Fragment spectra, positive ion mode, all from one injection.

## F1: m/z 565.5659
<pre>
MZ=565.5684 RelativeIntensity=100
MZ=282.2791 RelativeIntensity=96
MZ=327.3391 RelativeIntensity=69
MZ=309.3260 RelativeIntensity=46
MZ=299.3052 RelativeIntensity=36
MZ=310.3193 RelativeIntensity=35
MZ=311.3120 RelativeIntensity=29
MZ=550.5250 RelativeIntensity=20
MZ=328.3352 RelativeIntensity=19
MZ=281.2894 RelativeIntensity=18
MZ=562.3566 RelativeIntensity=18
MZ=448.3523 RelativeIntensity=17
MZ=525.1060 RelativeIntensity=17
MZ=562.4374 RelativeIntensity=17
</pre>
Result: The ion is C36H73N2O2+. This scan alone may not settle the call. It comes off at 592 s.

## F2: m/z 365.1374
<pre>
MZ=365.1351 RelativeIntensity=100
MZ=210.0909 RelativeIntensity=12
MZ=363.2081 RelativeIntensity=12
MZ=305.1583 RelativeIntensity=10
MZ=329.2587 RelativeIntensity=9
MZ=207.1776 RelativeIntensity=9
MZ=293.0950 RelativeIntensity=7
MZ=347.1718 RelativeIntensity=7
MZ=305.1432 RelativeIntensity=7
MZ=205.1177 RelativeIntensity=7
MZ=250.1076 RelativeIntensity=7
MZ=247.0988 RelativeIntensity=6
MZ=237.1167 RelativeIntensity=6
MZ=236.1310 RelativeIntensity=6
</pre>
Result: Tentative composition C20H22NaO5+. Another ion of the same compound would help confirm this. It comes off at 593 s.

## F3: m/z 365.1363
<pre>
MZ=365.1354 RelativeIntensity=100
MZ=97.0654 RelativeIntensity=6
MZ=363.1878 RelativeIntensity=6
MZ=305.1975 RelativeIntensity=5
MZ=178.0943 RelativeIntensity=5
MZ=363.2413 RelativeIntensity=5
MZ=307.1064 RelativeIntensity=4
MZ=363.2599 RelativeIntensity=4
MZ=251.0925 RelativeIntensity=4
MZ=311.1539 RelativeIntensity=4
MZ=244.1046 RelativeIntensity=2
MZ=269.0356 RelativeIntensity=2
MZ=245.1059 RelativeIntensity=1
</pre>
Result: Tentative composition C20H22NaO5+. Another ion of the same compound would help confirm this. It comes off at 594 s.

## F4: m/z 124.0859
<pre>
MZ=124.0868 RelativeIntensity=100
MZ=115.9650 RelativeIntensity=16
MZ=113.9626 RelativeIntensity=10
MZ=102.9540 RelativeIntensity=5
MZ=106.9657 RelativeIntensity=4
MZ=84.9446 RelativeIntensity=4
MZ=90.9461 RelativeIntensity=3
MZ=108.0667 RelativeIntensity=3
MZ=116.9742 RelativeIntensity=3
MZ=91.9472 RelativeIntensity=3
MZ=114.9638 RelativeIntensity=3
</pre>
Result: Tentative composition C6H10N3+. This scan alone may not settle the call. It comes off at 597 s.

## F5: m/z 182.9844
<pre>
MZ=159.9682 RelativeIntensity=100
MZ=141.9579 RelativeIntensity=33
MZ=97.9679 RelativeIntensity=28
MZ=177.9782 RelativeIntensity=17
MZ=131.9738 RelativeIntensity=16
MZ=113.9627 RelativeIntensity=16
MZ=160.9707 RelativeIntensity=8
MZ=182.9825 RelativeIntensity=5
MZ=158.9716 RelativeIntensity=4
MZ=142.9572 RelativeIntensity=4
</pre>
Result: Likely inorganic or metal-containing ion. It comes off at 597 s.

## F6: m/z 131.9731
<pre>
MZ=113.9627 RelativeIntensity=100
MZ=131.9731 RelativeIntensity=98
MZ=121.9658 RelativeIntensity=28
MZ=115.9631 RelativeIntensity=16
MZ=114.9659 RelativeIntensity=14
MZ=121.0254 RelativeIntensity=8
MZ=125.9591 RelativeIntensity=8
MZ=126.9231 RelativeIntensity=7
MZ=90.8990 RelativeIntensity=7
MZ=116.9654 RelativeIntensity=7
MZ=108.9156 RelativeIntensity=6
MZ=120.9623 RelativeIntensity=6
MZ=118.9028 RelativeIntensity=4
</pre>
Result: Reads as iron adduct ion (FeC2H6NO2+). This scan alone may not settle the call. It comes off at 597 s.

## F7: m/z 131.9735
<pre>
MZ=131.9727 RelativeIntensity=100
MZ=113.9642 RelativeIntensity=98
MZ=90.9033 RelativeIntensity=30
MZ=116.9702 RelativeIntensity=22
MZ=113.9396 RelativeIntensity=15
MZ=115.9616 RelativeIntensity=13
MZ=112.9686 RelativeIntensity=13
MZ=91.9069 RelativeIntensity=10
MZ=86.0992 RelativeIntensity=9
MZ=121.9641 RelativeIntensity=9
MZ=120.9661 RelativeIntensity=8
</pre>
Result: Likely inorganic or metal-containing ion. It comes off at 599 s.

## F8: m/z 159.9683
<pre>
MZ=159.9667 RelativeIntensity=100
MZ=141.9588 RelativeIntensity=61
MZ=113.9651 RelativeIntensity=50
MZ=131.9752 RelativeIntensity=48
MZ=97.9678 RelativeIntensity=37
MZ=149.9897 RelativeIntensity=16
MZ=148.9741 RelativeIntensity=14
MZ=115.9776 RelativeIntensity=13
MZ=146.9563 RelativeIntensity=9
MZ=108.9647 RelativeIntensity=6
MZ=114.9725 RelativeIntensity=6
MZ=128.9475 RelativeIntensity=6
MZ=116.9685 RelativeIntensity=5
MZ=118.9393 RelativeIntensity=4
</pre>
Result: Likely inorganic or metal-containing ion. It comes off at 599 s.

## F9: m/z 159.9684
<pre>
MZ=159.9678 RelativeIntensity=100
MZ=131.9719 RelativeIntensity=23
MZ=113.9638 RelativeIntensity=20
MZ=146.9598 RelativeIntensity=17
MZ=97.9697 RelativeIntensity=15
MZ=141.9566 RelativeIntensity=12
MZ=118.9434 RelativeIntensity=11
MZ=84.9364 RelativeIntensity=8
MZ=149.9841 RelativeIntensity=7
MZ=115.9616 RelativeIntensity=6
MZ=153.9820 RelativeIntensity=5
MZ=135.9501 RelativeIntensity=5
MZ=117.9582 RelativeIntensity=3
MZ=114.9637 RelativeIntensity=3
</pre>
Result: Neutral losses: C2H2O to 117.9582, CH2O2 to 113.9638, C2H5NO2 to 84.9364. It comes off at 600 s.

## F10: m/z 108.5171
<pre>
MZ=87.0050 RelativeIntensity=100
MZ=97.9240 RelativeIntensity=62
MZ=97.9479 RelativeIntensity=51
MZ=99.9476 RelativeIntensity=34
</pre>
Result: Likely inorganic or metal-containing ion. This scan alone may not settle the call. It comes off at 600 s.

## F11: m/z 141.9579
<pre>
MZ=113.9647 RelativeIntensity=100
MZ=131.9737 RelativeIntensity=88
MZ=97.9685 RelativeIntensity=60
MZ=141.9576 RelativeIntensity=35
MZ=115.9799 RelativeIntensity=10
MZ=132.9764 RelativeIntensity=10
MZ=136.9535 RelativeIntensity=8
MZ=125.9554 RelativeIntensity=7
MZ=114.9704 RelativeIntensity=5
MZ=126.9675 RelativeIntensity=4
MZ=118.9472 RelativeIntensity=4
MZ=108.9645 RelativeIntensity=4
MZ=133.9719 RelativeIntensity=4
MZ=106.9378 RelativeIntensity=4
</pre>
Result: Likely inorganic or metal-containing ion. It comes off at 600 s.

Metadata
Source: Homo sapiens
Acquired on: maXis
Preparation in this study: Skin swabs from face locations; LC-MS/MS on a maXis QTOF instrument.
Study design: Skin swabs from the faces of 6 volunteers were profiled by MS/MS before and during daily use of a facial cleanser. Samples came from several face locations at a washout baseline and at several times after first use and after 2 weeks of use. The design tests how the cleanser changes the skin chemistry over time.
Sample: treatment: no cleanser (washout, water only); material: facial skin swab; time: end of washout, week 4
Study: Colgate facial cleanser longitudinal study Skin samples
